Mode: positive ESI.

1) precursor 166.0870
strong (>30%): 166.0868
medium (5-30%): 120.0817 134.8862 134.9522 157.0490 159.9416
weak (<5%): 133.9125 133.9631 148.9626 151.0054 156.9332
Precursor loses CH2O2 to 120.0817. Ion C9H12NO2+, likely [M+H]+ of C9H11NO2; structure open. tR 280 s.

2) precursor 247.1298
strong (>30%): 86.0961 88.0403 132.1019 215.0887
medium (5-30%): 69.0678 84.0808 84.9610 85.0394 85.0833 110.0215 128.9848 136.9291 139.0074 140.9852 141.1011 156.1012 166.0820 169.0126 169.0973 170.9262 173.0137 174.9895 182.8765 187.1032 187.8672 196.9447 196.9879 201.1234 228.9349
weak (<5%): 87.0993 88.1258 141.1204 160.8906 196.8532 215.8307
Precursor loses CH2O2 to 201.1234. Ion C10H19N2O5+, likely [M+H]+ of C10H18N2O5; structure open. Some main peaks are unassigned, so the spectrum may be mixed. tR 291 s.

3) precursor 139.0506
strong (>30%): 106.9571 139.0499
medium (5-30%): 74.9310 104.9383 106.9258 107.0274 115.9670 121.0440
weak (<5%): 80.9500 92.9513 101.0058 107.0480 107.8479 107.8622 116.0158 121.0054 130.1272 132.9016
Ion C6H7N2O2+, likely [M+H]+ of C6H6N2O2; structure open. tR 275 s.

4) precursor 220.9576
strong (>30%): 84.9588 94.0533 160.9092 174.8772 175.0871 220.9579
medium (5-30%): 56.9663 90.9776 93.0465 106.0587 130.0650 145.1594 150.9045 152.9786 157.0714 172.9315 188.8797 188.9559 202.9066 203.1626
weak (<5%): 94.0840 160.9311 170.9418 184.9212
No annotation. tR 273 s.

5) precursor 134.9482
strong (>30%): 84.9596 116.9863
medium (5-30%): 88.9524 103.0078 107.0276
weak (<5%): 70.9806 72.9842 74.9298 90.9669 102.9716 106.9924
Likely inorganic or metal-containing ion. Confidence 0.80. tR 294 s.

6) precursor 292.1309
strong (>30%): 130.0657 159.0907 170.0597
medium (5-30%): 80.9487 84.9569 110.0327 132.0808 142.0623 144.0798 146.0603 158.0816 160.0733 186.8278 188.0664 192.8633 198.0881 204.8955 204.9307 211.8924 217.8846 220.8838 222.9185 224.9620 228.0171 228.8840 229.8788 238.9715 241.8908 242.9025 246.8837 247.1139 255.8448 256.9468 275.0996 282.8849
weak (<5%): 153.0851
Best ion formula, uncertain: C14H18N3O4+. tR 271 s.

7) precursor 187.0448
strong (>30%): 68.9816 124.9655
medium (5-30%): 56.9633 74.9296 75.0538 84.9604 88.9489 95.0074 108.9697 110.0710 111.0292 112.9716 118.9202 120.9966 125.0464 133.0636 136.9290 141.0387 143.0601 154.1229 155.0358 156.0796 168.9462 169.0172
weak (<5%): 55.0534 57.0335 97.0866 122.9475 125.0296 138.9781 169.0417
Precursor loses CH2O2 to 141.0387. tR 323 s.

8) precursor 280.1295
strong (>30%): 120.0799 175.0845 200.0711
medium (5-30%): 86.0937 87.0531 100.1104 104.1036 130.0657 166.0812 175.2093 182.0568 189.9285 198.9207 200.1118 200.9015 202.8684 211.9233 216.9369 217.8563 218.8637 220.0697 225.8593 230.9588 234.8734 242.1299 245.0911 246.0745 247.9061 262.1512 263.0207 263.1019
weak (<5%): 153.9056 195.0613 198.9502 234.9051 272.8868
Precursor loses NH3 to 263.1019, H2O + NH3 to 245.0911. Tentatively asparaginyl-phenylalanine, NC(=O)CC(N)C(=O)NC(Cc1ccccc1)C(=O)O or a related isomer (C13H17N3O4, [M+H]+). tR 317 s.

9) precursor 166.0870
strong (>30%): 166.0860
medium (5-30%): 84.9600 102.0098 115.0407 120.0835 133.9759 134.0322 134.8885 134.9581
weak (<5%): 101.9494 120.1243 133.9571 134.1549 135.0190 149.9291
The ion is C9H12NO2+. tR 325 s.

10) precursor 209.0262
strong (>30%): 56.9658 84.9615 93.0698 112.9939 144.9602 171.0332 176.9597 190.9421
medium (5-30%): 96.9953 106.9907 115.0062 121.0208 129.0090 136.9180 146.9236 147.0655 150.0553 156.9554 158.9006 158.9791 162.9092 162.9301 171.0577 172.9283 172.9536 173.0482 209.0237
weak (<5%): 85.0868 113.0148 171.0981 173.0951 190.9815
Precursor loses HCl to 173.0482. tR 311 s.

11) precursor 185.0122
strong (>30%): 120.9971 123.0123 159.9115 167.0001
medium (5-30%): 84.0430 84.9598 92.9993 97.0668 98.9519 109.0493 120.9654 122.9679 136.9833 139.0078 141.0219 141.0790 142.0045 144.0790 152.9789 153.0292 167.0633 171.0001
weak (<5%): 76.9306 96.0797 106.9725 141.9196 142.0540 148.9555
Unassigned. tR 330 s.

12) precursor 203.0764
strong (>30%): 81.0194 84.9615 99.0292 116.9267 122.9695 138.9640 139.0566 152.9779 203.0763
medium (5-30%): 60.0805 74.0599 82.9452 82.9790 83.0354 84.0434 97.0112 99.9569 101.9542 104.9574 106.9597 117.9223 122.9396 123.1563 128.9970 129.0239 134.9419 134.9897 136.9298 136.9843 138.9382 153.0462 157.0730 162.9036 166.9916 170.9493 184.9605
Not annotated. tR 310 s.

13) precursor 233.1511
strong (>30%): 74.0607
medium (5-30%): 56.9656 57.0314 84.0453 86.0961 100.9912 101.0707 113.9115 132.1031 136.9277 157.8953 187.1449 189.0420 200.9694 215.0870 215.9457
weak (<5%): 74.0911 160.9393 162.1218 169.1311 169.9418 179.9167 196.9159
Precursor loses CH2O2 to 187.1449. Ranked ion formulas (unconfirmed): C10H21N2O4+, score 0.29. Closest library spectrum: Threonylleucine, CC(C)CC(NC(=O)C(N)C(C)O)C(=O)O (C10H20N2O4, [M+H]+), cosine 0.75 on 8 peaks; too weak to name it. tR 279 s.

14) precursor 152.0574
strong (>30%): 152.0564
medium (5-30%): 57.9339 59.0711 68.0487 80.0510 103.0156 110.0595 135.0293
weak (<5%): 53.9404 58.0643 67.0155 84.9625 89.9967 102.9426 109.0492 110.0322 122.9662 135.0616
The ion is C5H6N5O+. tR 261 s.

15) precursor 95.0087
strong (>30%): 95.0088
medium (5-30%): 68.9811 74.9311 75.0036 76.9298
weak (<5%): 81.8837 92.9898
Likely inorganic or metal-containing ion. Confidence 0.65. tR 300 s.

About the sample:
Source: Mus musculus
Instrument: 6545 Q-TOF LC/MS
Health: healthy
Material: bronchoalveolar lavage fluid
Extract: chloroform-methanol-water (1:3:1)
Latitude and longitude as deposited: 40.00 N, 83.02 W
Treatment: untreated
Dataset: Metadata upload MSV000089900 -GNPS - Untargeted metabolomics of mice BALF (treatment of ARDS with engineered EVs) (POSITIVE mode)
